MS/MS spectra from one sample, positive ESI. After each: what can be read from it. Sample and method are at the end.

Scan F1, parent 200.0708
55.0185, 9% <C3H3O+>; 70.0654, 6%; 74.0971, 16%; 75.1003, 8%; 100.0760, 6%; 114.0919, 5%; 128.9504, 5%; 140.0341, 8%; 144.0446, 57% <C9H6NO+ loss of C3H4O>; 146.9613, 6%; 154.0650, 6% <C11H8N+ loss of CH2O2>; 154.1223, 13%; 172.0752, 31% <C11H10NO+ loss of CO>; 200.0704, 100% <C12H10NO2+ (precursor)>
Annotation: Tentatively 4-(1H-indol-3-yl)-4-oxobutanoic acid, O=C(O)CCC(=O)c1c[nH]c2ccccc12 (C12H11NO3, [M+H-H2O]+). Elutes at 111 s.
Ranked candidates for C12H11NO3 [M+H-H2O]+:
4-(1H-indol-3-yl)-4-oxobutanoic acid, O=C(O)CCC(=O)c1c[nH]c2ccccc12 51%
other 49%

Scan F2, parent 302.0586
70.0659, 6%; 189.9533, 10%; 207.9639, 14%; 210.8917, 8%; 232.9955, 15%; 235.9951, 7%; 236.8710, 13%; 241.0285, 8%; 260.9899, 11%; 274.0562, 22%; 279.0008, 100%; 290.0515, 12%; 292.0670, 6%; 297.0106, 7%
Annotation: Likely calcium adduct ion: CaC7H20NO7S+. Elutes at 31 s.

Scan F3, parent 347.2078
57.0706, 11% <C4H9+>; 70.0655, 3%; 74.0971, 100% <C4H12N+>; 103.0542, 3%; 131.0494, 2%; 218.8855, 5%; 218.9111, 9%; 230.7690, 2%; 257.0911, 3%; 287.0826, 2%; 303.3355, 3%
Annotation: Ion formula probably C18H27N4O3+. This ion alone may not settle the call. Elutes at 143 s.

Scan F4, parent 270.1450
70.0658, 10% <C4H8N+>; 86.0970, 100% <C5H12N+>; 87.0559, 33% <C3H7N2O+>; 105.0340, 13% <C7H5O+>; 118.0655, 15% <C8H8N+>; 125.0712, 19% <C6H9N2O+>; 130.0652, 13% <C9H8N+>; 138.0551, 15% <C7H8NO2+>; 156.1021, 87% <C8H14NO2+>; 224.0818, 19%; 224.1073, 14%; 242.1170, 40%; 252.1014, 17%; 253.1178, 20% <C12H17N2O4+ loss of NH3>
Annotation: Ion formula probably C12H20N3O4+. Elutes at 111 s.

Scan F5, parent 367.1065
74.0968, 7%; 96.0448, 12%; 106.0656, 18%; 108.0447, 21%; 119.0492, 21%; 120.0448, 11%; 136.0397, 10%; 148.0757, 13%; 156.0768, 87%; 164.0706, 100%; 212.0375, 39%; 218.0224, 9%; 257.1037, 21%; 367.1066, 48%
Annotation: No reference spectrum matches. Formula: undetermined. Fragments with one fitting formula: 156.0768 C6H10N3O2+, 108.0447 C6H6NO+, 106.0656 C7H8N+, 96.0448 C5H6NO+, 74.0968 C4H12N+. Elutes at 176 s.

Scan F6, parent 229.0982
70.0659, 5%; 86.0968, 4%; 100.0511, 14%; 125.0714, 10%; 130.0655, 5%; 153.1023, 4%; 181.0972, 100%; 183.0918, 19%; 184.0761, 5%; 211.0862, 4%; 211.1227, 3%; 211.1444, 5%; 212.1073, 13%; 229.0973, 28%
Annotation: Ion C13H13N2O2+, likely [M+H]+ of C13H12N2O2; structure open. Elutes at 86 s.

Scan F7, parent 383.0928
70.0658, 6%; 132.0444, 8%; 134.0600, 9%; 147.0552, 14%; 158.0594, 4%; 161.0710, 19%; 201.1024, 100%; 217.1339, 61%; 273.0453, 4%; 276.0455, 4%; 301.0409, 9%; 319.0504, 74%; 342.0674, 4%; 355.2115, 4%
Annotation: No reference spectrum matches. Formula: undetermined. Fragments with one fitting formula: 161.0710 C9H9N2O+, 147.0552 C8H7N2O+, 134.0600 C8H8NO+, 132.0444 C8H6NO+. Elutes at 95 s.

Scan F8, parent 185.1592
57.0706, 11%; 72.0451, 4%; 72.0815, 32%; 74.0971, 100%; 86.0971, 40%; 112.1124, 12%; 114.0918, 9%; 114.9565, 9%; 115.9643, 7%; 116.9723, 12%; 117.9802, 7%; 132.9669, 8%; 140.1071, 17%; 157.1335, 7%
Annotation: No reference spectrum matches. Formula: undetermined. Elutes at 152 s.

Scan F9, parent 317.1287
70.0657, 14% <C4H8N+>; 74.0971, 3%; 79.0546, 3% <C6H7+>; 103.0547, 9% <C8H7+>; 107.0494, 10% <C7H7O+>; 131.0491, 10% <C9H7O+>; 155.0815, 4%; 163.1121, 18%; 169.0761, 29% <C11H9N2+>; 192.1384, 21%; 257.1071, 12% <C18H13N2+ loss of C2H4O2>; 272.1465, 3%; 299.1177, 28% <C20H15N2O+ loss of H2O>; 317.1288, 100% <C20H17N2O2+ (precursor)>
Annotation: Ion formula probably C20H17N2O2+. This scan alone may not settle the call. Elutes at 165 s.

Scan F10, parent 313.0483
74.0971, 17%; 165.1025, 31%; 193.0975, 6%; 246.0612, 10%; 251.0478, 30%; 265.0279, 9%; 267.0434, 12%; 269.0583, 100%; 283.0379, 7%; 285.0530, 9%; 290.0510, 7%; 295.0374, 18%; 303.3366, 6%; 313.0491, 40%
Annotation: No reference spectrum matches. Formula: undetermined. Neutral losses: H2O to 295.0374, CO2 to 269.0583, CH2O2 to 267.0434. Elutes at 48 s.

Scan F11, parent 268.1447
74.0971, 5% <C4H12N+>; 84.0814, 18% <C5H10N+>; 123.0919, 100% <C7H11N2+>; 135.0916, 16% <C8H11N2+>; 136.0995, 13% <C8H12N2+•>; 146.0603, 18% <C9H8NO+>; 147.0911, 2%; 152.0344, 2%; 219.1510, 9%; 220.8838, 6%; 240.1109, 2%; 244.8898, 2%; 250.1333, 4%; 268.1446, 39% <C16H18N3O+ (precursor)>
Annotation: Ion C16H18N3O+, likely [M+H]+ of C16H17N3O; structure open. Elutes at 158 s.

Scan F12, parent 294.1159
61.0113, 4% <C2H5S+>; 74.0971, 53% <C4H12N+>; 130.0653, 100% <C9H8N+>; 158.0599, 50% <C10H8NO+>; 159.0679, 22% <C10H9NO+•>; 168.0813, 6% <C12H10N+>; 186.0908, 5% <C12H12NO+>; 196.0763, 10% <C13H10NO+ loss of C2H10O2S>; 209.1286, 6%; 216.0845, 4% <C13H14NS+ loss of C2H6O3>; 228.1028, 12% <C14H14NO2+ loss of CH6OS>; 262.0891, 11%; 276.1053, 4% <C15H18NO2S+ loss of H2O>; 294.1151, 27% <C15H20NO3S+ (precursor)>
Annotation: Ion C15H20NO3S+, likely [M+H]+ of C15H19NO3S; structure open. Elutes at 75 s.

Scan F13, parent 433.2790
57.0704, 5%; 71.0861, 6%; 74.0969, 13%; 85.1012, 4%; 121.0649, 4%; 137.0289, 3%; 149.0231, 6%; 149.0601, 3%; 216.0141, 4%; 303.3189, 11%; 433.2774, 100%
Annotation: Ion formula probably C20H42NaO8+. This ion alone may not settle the call. Elutes at 170 s.

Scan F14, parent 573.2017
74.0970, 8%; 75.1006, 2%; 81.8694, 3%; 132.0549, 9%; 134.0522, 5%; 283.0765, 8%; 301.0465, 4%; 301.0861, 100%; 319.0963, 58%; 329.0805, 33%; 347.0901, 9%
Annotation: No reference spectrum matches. Tentative formulas, best first: C27H33N4O8S+ 0.10. Fragments with one fitting formula: 74.0970 C4H12N+. Elutes at 116 s.

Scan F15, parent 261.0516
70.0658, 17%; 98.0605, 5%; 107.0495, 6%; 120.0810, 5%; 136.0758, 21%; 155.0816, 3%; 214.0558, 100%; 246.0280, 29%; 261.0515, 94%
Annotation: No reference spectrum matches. Tentative formulas, best first: C13H13N2S2+ 0.54. The first would be C13H12N2S2 as [M+H]+. Under C13H13N2S2+: peaks explained: 120.0810 C8H10N+, 70.0658 C4H8N+. Elutes at 180 s.

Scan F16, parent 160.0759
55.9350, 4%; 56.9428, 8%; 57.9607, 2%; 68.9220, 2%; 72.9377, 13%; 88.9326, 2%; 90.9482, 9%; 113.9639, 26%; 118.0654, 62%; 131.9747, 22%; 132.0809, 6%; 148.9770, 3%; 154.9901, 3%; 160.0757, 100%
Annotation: Ion C10H10NO+, likely [M+H]+ of C10H9NO; structure open. Elutes at 173 s.

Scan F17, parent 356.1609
70.0655, 8% <C4H8N+>; 86.0968, 10% <C5H12N+>; 107.0492, 29% <C7H7O+>; 121.0399, 9% <C6H5N2O+>; 199.0865, 84% <C12H11N2O+>; 204.1134, 17% <C11H14N3O+>; 227.0930, 14%; 232.1077, 50% <C12H14N3O2+>; 241.0977, 10% <C14H13N2O2+>; 250.1188, 14% <C12H16N3O3+>; 282.1601, 25% <C17H20N3O+ loss of C2H2O3>; 310.1550, 34% <C18H20N3O2+ loss of CH2O2>; 338.1497, 100% <C19H20N3O3+ loss of H2O>; 356.1596, 17% <C19H22N3O4+ (precursor)>
Annotation: Ion C19H22N3O4+, likely [M+H]+ of C19H21N3O4; structure open. Elutes at 134 s.

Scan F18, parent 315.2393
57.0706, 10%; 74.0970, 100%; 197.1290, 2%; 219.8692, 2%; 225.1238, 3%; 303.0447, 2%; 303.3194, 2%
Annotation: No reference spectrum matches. Tentative formulas, best first: C15H31N4O3+ 0.30. Fragments with one fitting formula: 74.0970 C4H12N+. Elutes at 52 s.

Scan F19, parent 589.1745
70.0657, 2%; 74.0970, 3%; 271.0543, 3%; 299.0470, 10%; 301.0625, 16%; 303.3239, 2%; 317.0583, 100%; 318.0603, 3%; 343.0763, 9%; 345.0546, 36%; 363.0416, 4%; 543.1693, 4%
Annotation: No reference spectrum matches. Formula: undetermined. Elutes at 107 s.

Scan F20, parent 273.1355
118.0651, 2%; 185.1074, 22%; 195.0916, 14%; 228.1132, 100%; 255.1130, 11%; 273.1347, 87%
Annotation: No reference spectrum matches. Tentative formulas, best first: C14H17N4O2+ 0.22. Neutral losses: CH3NO to 228.1132. Elutes at 79 s.

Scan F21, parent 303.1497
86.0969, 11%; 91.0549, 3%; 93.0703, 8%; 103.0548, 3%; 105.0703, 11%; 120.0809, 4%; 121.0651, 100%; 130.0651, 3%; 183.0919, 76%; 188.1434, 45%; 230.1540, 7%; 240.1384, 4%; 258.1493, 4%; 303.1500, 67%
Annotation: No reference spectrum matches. Formula: undetermined. Fragments with one fitting formula: 121.0651 C8H9O+, 105.0703 C8H9+, 93.0703 C7H9+, 86.0969 C5H12N+. Elutes at 149 s.

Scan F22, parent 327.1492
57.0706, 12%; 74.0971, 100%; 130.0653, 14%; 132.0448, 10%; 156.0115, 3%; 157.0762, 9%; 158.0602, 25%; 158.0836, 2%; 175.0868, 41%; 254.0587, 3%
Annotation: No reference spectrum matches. Formula: undetermined. Fragments with one fitting formula: 157.0762 C10H9N2+, 130.0653 C9H8N+. Elutes at 132 s.

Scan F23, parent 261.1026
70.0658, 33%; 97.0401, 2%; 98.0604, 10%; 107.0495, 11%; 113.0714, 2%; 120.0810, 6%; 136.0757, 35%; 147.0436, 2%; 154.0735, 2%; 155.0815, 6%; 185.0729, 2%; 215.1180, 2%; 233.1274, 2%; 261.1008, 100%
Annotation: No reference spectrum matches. Formula: undetermined. Fragments with one fitting formula: 155.0815 C7H11N2O2+, 136.0757 C8H10NO+, 120.0810 C8H10N+, 113.0714 C5H9N2O+, 107.0495 C7H7O+, 98.0604 C5H8NO+, 97.0401 C4H5N2O+. Elutes at 138 s.

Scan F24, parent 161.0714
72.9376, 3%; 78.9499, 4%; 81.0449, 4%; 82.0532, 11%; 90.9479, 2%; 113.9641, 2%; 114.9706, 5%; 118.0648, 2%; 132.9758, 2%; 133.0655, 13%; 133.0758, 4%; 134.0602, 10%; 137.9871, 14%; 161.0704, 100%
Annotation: Ion formula probably C9H9N2O+. Elutes at 36 s.

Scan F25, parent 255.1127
72.0815, 12%; 105.0339, 43% <C7H5O+>; 110.0602, 39% <C6H8NO+>; 134.0602, 20% <C8H8NO+>; 138.0188, 26%; 138.0550, 55% <C7H8NO2+>; 156.0115, 18%; 157.0143, 18%; 185.1077, 42% <C12H13N2+ loss of C3H2O2>; 213.1026, 100% <C13H13N2O+ loss of C2H2O>; 227.0780, 13%; 227.1174, 15% <C14H15N2O+ loss of CO>; 237.0673, 14%; 255.1144, 55% <C15H15N2O2+ (precursor)>
Annotation: Ion formula probably C15H15N2O2+. Elutes at 166 s.

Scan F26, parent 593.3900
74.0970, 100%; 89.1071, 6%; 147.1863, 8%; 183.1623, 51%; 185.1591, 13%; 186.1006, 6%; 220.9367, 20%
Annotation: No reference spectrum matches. Formula: undetermined. Fragments with one fitting formula: 89.1071 C4H13N2+, 74.0970 C4H12N+. Elutes at 122 s.

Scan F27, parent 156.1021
69.0705, 34% <C5H9+ loss of C3H5NO2>; 72.9378, 6%; 83.0862, 3%; 86.0970, 100% <C5H12N+ loss of C3H2O2>; 88.0398, 6% <C3H6NO2+ loss of C5H8>; 93.0704, 6% <C7H9+ loss of CH5NO2>; 100.0397, 5% <C4H6NO2+ loss of C4H8>; 111.0808, 4%; 130.0652, 4%; 131.9743, 2%; 132.9768, 2%; 133.0174, 3%; 139.0753, 4% <C8H11O2+ loss of NH3>; 156.1024, 9% <C8H14NO2+ (precursor)>
Annotation: Ion C8H14NO2+, likely [M+H]+ of C8H13NO2; structure open. Elutes at 97 s.
Ranked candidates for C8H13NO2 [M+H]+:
2-butan-2-yl-3-hydroxy-1,2-dihydropyrrol-5-one, CCC(C)C1NC(=O)C=C1O 8%
3-hydroxy-2-(2-methylpropyl)-1,2-dihydropyrrol-5-one, CC(C)CC1NC(=O)C=C1O 5%
other 87%

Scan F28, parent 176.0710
92.9008, 4%; 93.9015, 4%; 105.0339, 11% <C7H5O+ loss of C3H5NO>; 118.0654, 5% <C8H8N+ loss of C2H2O2>; 120.0809, 6% <C8H10N+ loss of C2O2>; 125.0030, 4%; 130.0654, 33% <C9H8N+ loss of CH2O2>; 131.0494, 4% <C9H7O+ loss of CH3NO>; 134.0602, 27% <C8H8NO+ loss of C2H2O>; 134.0793, 6%; 151.9385, 7%; 152.9386, 14%; 158.0601, 14% <C10H8NO+ loss of H2O>; 176.0709, 100% <C10H10NO2+ (precursor)>
Annotation: Ion C10H10NO2+, likely [M+H]+ of C10H9NO2; structure open. Elutes at 150 s.

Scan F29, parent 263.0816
214.0558, 7%; 216.0509, 8%; 218.0344, 2%; 245.0710, 37% <C16H9N2O+ loss of H2O>; 248.0234, 4%; 263.0810, 100% <C16H11N2O2+ (precursor)>
Annotation: Ion C16H11N2O2+, likely [M+H]+ of C16H10N2O2; structure open. Elutes at 179 s.
Ranked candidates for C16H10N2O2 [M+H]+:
5,12-dihydroquinolino[4,3-b]quinoline-6,7-dione, O=c1[nH]c2ccccc2c2[nH]c3ccccc3c(=O)c12 20%
5,8-dihydroquinolino[3,4-c]quinoline-6,7-dione, O=c1[nH]c2ccccc2c2c1c(=O)[nH]c1ccccc12 13%
6,12-dihydroquinolino[4,3-c]quinoline-5,11-dione, O=c1[nH]c2ccccc2c2c(=O)[nH]c3ccccc3c12 4%
other 63%

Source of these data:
Sample origin: Bacillus subtilis
Study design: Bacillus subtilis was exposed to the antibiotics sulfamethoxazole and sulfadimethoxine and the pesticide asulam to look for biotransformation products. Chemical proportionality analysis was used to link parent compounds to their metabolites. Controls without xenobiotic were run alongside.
Sample metadata: treatment: sulfadimethoxine
Study: ChemProp2-Xenobiotic Metabolism
